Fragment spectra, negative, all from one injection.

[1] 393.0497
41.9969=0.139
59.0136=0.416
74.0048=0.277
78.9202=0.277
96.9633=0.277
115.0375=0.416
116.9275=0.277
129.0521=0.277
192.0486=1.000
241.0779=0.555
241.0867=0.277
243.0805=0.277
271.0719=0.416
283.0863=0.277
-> Fragments with one fitting formula: 59.0136 C2H3O2-. Retention time: 1.6 min.

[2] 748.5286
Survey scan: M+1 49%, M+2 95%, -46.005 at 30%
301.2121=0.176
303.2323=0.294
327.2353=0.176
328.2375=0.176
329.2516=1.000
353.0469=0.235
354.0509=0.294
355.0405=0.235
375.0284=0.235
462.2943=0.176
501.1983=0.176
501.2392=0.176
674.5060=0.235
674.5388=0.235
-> Tentative composition C43H75NO7P-. Retention time: 1.4 min.

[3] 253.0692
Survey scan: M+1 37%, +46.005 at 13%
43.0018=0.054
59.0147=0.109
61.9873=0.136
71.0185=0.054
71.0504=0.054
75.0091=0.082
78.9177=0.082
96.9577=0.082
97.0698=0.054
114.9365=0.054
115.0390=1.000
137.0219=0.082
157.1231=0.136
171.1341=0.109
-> Fragments with one fitting formula: 75.0091 C2H3O3-, 59.0147 C2H3O2-. Retention time: 1.5 min.

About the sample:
Source: Homo sapiens
Acquired on: ABI Sciex 6600 TripleTOF
Preparation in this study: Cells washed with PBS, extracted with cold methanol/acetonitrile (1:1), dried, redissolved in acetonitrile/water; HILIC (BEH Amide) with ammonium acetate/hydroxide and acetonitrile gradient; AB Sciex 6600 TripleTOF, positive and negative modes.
This injection: material: Cultured cells; genotype: circLARP2 knockout; strain: PLC/PRF/5 (PLC) hepatocellular carcinoma cell line; chromatography: HILIC; ACQUITY UPLC BEH Amide (100 x 2.1mm,1.7um)
Project: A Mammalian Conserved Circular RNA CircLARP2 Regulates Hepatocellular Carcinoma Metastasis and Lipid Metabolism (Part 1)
